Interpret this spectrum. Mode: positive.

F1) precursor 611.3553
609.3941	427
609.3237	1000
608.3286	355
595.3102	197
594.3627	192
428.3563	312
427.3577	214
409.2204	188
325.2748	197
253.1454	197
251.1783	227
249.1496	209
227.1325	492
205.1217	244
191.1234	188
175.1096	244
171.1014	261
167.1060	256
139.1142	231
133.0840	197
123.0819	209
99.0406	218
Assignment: Ion formula probably C34H52NaO8+. Observed at 310 s.
